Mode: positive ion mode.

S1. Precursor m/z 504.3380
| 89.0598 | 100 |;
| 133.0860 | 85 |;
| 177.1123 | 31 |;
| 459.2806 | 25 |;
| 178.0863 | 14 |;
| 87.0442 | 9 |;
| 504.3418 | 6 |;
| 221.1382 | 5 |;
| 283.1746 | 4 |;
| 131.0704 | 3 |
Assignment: [M+NH4]+ of C22H46O11; best candidate, uncertain: CCOCCOCCOCCOCCOCCOCCOCCOCCOCCOCCO. Likely class: Organooxygen compounds. (p = 0.63). RT = 246 s.
Structure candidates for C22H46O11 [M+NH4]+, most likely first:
- CCOCCOCCOCCOCCOCCOCCOCCOCCOCCOCCO: 63%
- OCCOCCOCCOCCOCCCCOCCOCCOCCOCCOCCO: 3%
- other: 34%
Annotated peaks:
- 504.3418 C22H50NO11+ precursor
- 459.2806 C20H43O11+ (loss of C2H7N)
- 221.1382 C10H21O5+
- 178.0863 C10H12NO2+
- 177.1123 C8H17O4+
- 133.0860 C6H13O3+
- 89.0598 C4H9O2+
- 87.0442 C4H7O2+

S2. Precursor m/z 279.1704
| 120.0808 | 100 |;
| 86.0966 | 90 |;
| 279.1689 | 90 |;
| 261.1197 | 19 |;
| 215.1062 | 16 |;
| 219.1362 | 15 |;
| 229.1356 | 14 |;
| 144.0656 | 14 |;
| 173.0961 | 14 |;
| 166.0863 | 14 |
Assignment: [M+H]+ of C15H22N2O3; a weak lead is H-Leu-Phe-OH, CC(C)CC(N)C(=O)NC(Cc1ccccc1)C(=O)O or something close to it. Likely class: Carboxylic acids and derivatives. (p = 0.54). RT = 260 s.
Annotated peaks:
- 279.1689 C15H23N2O3+ precursor
- 215.1062 C14H15O2+ (loss of CH8N2O)
- 173.0961 C12H13O+
- 166.0863 C9H12NO2+
- 144.0656 C6H10NO3+
- 120.0808 C8H10N+
- 86.0966 C5H12N+

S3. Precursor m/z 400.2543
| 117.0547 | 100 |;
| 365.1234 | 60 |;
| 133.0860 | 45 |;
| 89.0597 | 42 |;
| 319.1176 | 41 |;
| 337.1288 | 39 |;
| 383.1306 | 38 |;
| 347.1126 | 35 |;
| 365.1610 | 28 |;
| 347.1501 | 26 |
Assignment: The ion is C17H38NO9+. A better scan would help confirm this. Much of the strong signal is not assigned to this ion. RT = 246 s

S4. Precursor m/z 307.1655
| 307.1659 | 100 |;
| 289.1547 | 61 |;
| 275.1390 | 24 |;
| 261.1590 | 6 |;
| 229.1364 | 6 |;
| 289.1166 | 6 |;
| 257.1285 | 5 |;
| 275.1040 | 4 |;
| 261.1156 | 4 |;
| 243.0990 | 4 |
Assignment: Ion C16H23N2O4+, likely [M+H]+ of C16H22N2O4; structure open. (p = 0.74). RT = 254 s.
Annotated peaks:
- 307.1659 C16H23N2O4+ precursor
- 289.1547 C16H21N2O3+ (loss of H2O)
- 275.1390 C15H19N2O3+ (loss of CH4O)
- 261.1590 C15H21N2O2+ (loss of CH2O2)
- 257.1285 C15H17N2O2+ (loss of CH6O2)

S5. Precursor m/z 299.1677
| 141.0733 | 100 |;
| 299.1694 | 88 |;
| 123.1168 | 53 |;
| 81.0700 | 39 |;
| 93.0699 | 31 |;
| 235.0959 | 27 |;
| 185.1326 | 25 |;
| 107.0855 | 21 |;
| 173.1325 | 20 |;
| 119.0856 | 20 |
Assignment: Best ion formula, uncertain: C16H27O3S+. A better scan would help confirm this. (p = 0.74). RT = 269 s.
Annotated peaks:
- 299.1694 C16H27O3S+ precursor
- 185.1326 C14H17+
- 173.1325 C13H17+
- 141.0733 C8H13S+
- 123.1168 C9H15+
- 119.0856 C9H11+
- 107.0855 C8H11+
- 93.0699 C7H9+
- 81.0700 C6H9+

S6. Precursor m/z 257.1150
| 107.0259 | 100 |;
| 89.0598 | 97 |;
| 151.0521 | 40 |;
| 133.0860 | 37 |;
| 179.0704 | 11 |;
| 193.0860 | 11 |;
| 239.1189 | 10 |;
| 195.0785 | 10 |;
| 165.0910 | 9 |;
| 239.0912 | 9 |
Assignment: [M+H]+ of C10H21ClO5; best candidate, uncertain: 2-[2-[2-[2-(2-chloroethoxy)ethoxy]ethoxy]ethoxy]ethanol, OCCOCCOCCOCCOCCCl. Likely class: Organooxygen compounds. (p = 0.53). RT = 244 s.
Structure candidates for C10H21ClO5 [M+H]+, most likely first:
- 2-[2-[2-[2-(2-chloroethoxy)ethoxy]ethoxy]ethoxy]ethanol, OCCOCCOCCOCCOCCCl: 53%
- other: 47%
Annotated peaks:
- 195.0785 C8H16ClO3+ (loss of C2H6O2)
- 151.0521 C6H12ClO2+
- 133.0860 C6H13O3+
- 107.0259 C4H8ClO+
- 89.0598 C4H9O2+

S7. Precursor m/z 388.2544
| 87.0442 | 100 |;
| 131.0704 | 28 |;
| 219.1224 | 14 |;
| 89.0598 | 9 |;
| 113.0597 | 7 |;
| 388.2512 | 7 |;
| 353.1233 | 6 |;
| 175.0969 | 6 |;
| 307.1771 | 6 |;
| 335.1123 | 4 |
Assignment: [M+NH4]+ of C16H34O9; probably Octaethylene glycol, OCCOCCOCCOCCOCCOCCOCCOCCO or a near isomer. (p = 0.79). RT = 258 s.
Structure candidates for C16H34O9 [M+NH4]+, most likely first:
- Octaethylene glycol, OCCOCCOCCOCCOCCOCCOCCOCCO: 50%
- other: 50%
Annotated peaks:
- 388.2512 C16H38NO9+ precursor
- 175.0969 C8H15O4+
- 131.0704 C6H11O3+
- 113.0597 C6H9O2+
- 89.0598 C4H9O2+
- 87.0442 C4H7O2+

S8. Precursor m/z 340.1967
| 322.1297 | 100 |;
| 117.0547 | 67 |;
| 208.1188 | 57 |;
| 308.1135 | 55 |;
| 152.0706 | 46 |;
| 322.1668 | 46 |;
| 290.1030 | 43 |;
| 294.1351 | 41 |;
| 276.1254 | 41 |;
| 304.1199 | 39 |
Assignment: The ion is C14H30NO8+. A better scan would help confirm this. Much of the strong signal is not assigned to this ion. RT = 265 s

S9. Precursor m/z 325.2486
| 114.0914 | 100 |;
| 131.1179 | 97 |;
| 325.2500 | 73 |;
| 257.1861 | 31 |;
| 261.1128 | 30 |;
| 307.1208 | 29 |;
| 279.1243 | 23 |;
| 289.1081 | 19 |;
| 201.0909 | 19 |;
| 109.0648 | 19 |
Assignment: Best ion formula, uncertain: C18H33N2O3+. (p = 0.80). RT = 263 s.
Annotated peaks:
- 325.2500 C18H33N2O3+ precursor
- 257.1861 C13H25N2O3+ (loss of C5H8)
- 131.1179 C6H15N2O+
- 114.0914 C6H12NO+
- 109.0648 C7H9O+

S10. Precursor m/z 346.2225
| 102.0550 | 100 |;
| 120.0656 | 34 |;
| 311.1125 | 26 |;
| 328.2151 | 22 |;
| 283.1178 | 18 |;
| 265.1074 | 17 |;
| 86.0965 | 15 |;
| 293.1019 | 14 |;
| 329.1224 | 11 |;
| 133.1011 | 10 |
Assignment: Formula candidates: C17H32NO6+, score 0.77. If right, neutral C17H31NO6, [M+H]+. Assuming C17H32NO6+: peaks explained: 133.1011 C10H13+, 120.0656 C4H10NO3+, 102.0550 C4H8NO2+, 86.0965 C5H12N+. RT = 263 s

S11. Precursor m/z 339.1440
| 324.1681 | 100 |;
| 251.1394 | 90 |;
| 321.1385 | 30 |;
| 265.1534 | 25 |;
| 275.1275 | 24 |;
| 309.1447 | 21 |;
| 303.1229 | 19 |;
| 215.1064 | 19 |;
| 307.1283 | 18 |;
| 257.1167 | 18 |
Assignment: Ion C17H23O7+, likely [M+H]+ of C17H22O7; structure open. RT = 250 s

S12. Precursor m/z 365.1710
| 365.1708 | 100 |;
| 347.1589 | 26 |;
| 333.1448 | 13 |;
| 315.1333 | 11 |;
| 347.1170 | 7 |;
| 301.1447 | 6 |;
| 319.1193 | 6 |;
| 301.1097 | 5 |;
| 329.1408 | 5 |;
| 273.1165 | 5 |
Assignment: Best ion formula, uncertain: C18H25N2O6+. A better scan would help confirm this. RT = 248 s

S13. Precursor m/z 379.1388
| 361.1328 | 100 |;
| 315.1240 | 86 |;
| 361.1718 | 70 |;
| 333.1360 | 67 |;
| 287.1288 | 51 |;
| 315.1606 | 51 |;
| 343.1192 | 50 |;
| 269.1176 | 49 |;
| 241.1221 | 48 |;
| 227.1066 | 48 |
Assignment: The ion is C19H23O8+. (p = 0.98). RT = 260 s.
Annotated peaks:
- 287.1288 C17H19O4+ (loss of C2H4O4)
- 269.1176 C17H17O3+
- 241.1221 C16H17O2+
- 227.1066 C15H15O2+

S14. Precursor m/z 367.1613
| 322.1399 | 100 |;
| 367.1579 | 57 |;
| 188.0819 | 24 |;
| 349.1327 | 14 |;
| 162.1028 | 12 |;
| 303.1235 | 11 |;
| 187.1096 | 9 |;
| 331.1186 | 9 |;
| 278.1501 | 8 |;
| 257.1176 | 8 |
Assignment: Neutral losses: CH3NO to 322.1399. Low-mass fragments fit 162.1028 C9H12N3+. Formula candidates: C16H23N4O6+, score 0.14. RT = 260 s

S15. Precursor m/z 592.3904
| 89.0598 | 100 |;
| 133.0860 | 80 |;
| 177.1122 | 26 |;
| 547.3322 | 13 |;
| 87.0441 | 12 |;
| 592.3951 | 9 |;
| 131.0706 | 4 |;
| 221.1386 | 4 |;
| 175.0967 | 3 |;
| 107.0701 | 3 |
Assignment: Ion C26H58NO13+, likely [M+NH4]+ of C26H54O13; structure open. Likely class: Organooxygen compounds. (p = 0.76). RT = 268 s.
Structure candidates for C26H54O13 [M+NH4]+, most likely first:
- CCOCCOCCOCCOCCOCCOCCOCCOCCOCCOCCOCCOCCO: 43%
- OCCOCCOCCOCCOCCOCCCCOCCOCCOCCOCCOCCOCCO: 5%
- other: 52%
Annotated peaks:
- 592.3951 C26H58NO13+ precursor
- 547.3322 C24H51O13+ (loss of C2H7N)
- 177.1122 C8H17O4+
- 133.0860 C6H13O3+
- 131.0706 C6H11O3+
- 89.0598 C4H9O2+
- 87.0441 C4H7O2+

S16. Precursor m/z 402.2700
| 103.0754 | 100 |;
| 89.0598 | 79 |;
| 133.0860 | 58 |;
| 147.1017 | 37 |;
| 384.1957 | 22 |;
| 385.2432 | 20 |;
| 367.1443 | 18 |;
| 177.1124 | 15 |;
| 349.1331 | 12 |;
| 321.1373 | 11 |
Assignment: [M+NH4]+ of C17H36O9; a weak lead is COCCOCCOCCOCCOCCOCCOCCOCCO or something close to it. (p = 0.52). RT = 254 s.
Structure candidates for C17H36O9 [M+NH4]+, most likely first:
- COCCOCCOCCOCCOCCOCCOCCOCCO: 35%
- other: 65%
Annotated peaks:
- 385.2432 C17H37O9+ (loss of NH3)
- 177.1124 C8H17O4+
- 147.1017 C7H15O3+
- 133.0860 C6H13O3+
- 103.0754 C5H11O2+
- 89.0598 C4H9O2+

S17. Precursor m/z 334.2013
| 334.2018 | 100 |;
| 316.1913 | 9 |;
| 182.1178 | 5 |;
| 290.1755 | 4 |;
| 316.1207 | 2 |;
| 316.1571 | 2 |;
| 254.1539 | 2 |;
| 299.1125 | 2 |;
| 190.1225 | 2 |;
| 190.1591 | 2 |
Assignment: Ion C19H28NO4+, likely [M+H]+ of C19H27NO4; structure open. (p = 0.76). RT = 247 s.
Annotated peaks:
- 334.2018 C19H28NO4+ precursor
- 316.1913 C19H26NO3+ (loss of H2O)
- 290.1755 C17H24NO3+ (loss of C2H4O)
- 254.1539 C17H20NO+ (loss of C2H8O3)
- 190.1591 C13H20N+
- 190.1225 C12H16NO+
- 182.1178 C10H16NO2+

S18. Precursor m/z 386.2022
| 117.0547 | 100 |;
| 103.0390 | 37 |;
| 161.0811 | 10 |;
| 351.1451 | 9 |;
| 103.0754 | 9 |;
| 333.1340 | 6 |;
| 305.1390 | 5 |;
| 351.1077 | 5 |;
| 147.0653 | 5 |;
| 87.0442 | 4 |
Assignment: [M+NH4]+ of C15H28O10; a weak lead is COC(=O)COCCOCCOCCOCCOCCOCC(=O)O or something close to it. (p = 0.51). RT = 253 s.
Structure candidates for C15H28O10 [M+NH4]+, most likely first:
- COC(=O)COCCOCCOCCOCCOCCOCC(=O)O: 25%
- other: 75%
Annotated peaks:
- 161.0811 C7H13O4+
- 147.0653 C6H11O4+
- 117.0547 C5H9O3+
- 103.0754 C5H11O2+
- 103.0390 C4H7O3+
- 87.0442 C4H7O2+

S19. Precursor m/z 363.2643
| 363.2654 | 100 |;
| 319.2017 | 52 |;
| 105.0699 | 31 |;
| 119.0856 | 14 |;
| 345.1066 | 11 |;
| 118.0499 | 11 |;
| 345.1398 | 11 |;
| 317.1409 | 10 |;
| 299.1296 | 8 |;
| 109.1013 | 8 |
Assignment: Best ion formula, uncertain: C21H35N2O3+. A better scan would help confirm this. (p = 0.76). RT = 259 s.
Annotated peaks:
- 363.2654 C21H35N2O3+ precursor
- 319.2017 C18H27N2O3+ (loss of C3H8)
- 119.0856 C9H11+
- 118.0499 C4H8NO3+
- 109.1013 C8H13+
- 105.0699 C8H9+

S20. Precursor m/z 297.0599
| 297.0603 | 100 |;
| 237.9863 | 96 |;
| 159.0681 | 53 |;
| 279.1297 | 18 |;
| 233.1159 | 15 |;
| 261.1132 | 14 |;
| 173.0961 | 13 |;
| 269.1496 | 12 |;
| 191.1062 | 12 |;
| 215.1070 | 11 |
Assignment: Neutral losses: C3H9N to 237.9863. RT = 243 s

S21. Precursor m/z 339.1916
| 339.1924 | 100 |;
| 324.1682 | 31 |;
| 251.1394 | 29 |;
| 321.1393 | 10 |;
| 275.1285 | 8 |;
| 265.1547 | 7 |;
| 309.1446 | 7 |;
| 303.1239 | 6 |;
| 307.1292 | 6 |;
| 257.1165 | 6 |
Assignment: Best ion formula, uncertain: C17H27N2O5+. A better scan would help confirm this. (p = 0.77). RT = 251 s.
Annotated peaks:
- 339.1924 C17H27N2O5+ precursor
- 324.1682 C16H24N2O5+•
- 309.1446 C15H21N2O5+ (loss of C2H6)
- 275.1285 C16H19O4+ (loss of CH8N2O)
- 265.1547 C14H21N2O3+ (loss of C3H6O2)
- 257.1165 C16H17O3+ (loss of CH10N2O2)
- 251.1394 C13H19N2O3+ (loss of C4H8O2)

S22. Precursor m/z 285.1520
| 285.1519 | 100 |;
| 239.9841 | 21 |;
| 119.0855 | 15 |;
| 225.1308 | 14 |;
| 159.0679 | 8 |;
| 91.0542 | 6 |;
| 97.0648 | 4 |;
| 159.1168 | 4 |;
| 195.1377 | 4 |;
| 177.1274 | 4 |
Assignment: Best ion formula, uncertain: C15H25O3S+. (p = 0.85). RT = 247 s.
Annotated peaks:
- 285.1519 C15H25O3S+ precursor
- 225.1308 C13H21OS+ (loss of C2H4O2)
- 195.1377 C12H19O2+ (loss of C3H6OS)
- 177.1274 C12H17O+
- 159.1168 C12H15+
- 119.0855 C9H11+
- 97.0648 C6H9O+
- 91.0542 C7H7+

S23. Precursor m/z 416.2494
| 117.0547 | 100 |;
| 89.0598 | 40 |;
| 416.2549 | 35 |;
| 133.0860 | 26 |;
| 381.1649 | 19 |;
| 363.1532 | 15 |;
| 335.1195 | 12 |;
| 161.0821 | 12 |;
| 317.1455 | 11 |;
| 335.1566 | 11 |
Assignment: [M+NH4]+ of C17H34O10; a weak lead is COC(=O)COCCOCCOCCOCCOCCOCCOCCO or something close to it. Likely class: Carboxylic acids and derivatives. (p = 0.51). RT = 264 s.
Structure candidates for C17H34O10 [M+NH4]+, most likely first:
- COC(=O)COCCOCCOCCOCCOCCOCCOCCO: 38%
- other: 62%
Annotated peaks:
- 133.0860 C6H13O3+
- 117.0547 C5H9O3+
- 89.0598 C4H9O2+

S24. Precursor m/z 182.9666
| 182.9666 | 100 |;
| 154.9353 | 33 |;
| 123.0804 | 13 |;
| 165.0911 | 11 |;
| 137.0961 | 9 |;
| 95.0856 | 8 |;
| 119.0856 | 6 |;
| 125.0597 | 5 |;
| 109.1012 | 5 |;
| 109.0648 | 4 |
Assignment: Neutral losses: C2H4 to 154.9353. RT = 265 s

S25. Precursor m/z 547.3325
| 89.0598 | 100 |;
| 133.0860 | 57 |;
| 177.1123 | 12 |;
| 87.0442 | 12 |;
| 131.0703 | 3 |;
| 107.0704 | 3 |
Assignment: [M+H]+ of C24H50O13, probably dodecaethylene glycol, OCCOCCOCCOCCOCCOCCOCCOCCOCCOCCOCCOCCO. (p = 0.84). RT = 267 s.
Structure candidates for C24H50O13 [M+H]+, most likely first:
- dodecaethylene glycol, OCCOCCOCCOCCOCCOCCOCCOCCOCCOCCOCCOCCO: 84%
- other: 16%
Annotated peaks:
- 177.1123 C8H17O4+ (piece *CCOCCOCCOCCO)
- 133.0860 C6H13O3+ (piece *CCOCCOCCO)
- 89.0598 C4H9O2+ (piece *CCOCCO)
- 87.0442 C4H7O2+

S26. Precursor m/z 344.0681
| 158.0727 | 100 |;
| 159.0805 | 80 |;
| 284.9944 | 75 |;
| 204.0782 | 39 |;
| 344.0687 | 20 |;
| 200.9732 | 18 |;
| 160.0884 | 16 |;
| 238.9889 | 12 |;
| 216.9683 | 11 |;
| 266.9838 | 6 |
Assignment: Probably not a sample metabolite as such: calcium adduct ion, CaC9H22NO8S+. (p = 0.66). RT = 268 s

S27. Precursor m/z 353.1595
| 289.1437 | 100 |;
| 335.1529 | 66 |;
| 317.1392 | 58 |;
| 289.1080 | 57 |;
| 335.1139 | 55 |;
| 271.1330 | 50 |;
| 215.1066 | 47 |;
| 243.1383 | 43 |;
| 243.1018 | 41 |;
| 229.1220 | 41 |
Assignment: Neutral losses: 2 H2O to 317.1392, CH2O2 + H2O to 289.1437. RT = 270 s

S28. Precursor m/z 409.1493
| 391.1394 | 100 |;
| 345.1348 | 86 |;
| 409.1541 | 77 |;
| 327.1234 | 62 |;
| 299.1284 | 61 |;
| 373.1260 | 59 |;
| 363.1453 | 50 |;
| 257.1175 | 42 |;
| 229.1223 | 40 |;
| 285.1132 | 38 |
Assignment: [M+H]+ of C20H24O9; a weak lead is Eurycomanone, C=C1C(O)C2(O)OCC34C(CC5C(C)=CC(=O)C(O)C5(C)C23)OC(=O)C(O)C14O or something close to it. (p = 0.56). RT = 258 s.
Structure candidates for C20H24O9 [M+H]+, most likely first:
- Eurycomanone, C=C1C(O)C2(O)OCC34C(CC5C(C)=CC(=O)C(O)C5(C)C23)OC(=O)C(O)C14O: 19%
- CC1C(=O)OC2C(O)C34C5CC(C(C)(C)C)C36CC(=O)OC6OC4(C(=O)O5)C12O: 9%
- CC1=CC(=O)C(O)C2(C)C1CC1OC(=O)C(O)C3(O)C(C)C4(O)C(=O)OCC13C42: 7%
- other: 65%
Annotated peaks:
- 409.1541 C20H25O9+ precursor
- 391.1394 C20H23O8+ (loss of H2O)
- 327.1234 C19H19O5+ (loss of CH6O4)
- 299.1284 C18H19O4+
- 285.1132 C17H17O4+
- 257.1175 C16H17O3+
- 229.1223 C15H17O2+

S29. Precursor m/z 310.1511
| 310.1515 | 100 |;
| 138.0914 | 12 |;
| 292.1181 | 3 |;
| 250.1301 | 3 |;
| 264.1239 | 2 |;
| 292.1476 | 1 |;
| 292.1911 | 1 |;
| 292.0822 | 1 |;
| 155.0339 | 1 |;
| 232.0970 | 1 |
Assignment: Neutral losses: C2H4O2 to 250.1301. Low-mass fragments fit 138.0914 C8H12NO+. RT = 247 s

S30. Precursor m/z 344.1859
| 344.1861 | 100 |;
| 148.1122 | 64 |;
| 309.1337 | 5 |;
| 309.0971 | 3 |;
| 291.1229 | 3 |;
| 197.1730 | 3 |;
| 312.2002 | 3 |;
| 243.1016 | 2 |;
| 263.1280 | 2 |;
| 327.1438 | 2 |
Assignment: Best ion formula, uncertain: C20H26NO4+. (p = 0.85). RT = 257 s.
Annotated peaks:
- 344.1861 C20H26NO4+ precursor
- 148.1122 C10H14N+

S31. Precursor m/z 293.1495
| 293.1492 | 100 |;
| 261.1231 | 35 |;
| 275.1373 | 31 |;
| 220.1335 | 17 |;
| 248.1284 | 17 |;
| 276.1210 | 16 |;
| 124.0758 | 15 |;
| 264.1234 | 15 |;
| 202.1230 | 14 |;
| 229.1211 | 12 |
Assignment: Ion C15H21N2O4+, likely [M+H]+ of C15H20N2O4; structure open. (p = 0.80). RT = 258 s.
Annotated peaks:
- 293.1492 C15H21N2O4+ precursor
- 264.1234 C14H18NO4+ (loss of CH3N)
- 261.1231 C14H17N2O3+ (loss of CH4O)
- 248.1284 C14H18NO3+ (loss of CH3NO)
- 220.1335 C13H18NO2+ (loss of C2H3NO2)
- 202.1230 C13H16NO+ (loss of C2H5NO3)
- 124.0758 C7H10NO+

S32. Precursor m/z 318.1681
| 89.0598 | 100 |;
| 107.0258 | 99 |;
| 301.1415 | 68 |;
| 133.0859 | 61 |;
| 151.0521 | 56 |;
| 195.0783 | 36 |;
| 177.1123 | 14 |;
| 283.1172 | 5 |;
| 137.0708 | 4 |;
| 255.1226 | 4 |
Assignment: [M+NH4]+ of C12H25ClO6; best candidate, uncertain: OCCOCCOCCOCCOCCOCCCl. (p = 0.55). RT = 268 s.
Structure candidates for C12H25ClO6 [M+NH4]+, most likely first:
- OCCOCCOCCOCCOCCOCCCl: 55%
- other: 45%
Annotated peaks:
- 301.1415 C12H26ClO6+ (loss of NH3)
- 151.0521 C6H12ClO2+
- 133.0859 C6H13O3+
- 107.0258 C4H8ClO+
- 89.0598 C4H9O2+

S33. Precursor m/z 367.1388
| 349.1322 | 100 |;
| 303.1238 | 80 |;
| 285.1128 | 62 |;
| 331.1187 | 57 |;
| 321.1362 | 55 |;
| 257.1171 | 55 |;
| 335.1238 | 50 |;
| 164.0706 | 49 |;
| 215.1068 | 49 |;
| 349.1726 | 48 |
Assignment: Ion C18H23O8+, likely [M+H]+ of C18H22O8; structure open. (p = 0.87). RT = 251 s.
Annotated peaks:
- 331.1187 C18H19O6+ (loss of 2 H2O)
- 303.1238 C17H19O5+ (loss of CH2O2 + H2O)
- 285.1128 C17H17O4+ (loss of CH6O4)
- 257.1171 C16H17O3+
- 215.1068 C14H15O2+

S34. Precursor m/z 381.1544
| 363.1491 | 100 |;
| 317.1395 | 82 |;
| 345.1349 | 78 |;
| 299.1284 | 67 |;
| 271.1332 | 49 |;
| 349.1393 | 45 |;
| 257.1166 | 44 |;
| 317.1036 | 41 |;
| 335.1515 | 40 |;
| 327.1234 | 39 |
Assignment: Neutral losses: 3 H2O to 327.1234, CH2O2 + H2O to 317.1395. RT = 249 s

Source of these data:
Source given for the study: environmental samples
Mass spectrometer: Q Exactive
Study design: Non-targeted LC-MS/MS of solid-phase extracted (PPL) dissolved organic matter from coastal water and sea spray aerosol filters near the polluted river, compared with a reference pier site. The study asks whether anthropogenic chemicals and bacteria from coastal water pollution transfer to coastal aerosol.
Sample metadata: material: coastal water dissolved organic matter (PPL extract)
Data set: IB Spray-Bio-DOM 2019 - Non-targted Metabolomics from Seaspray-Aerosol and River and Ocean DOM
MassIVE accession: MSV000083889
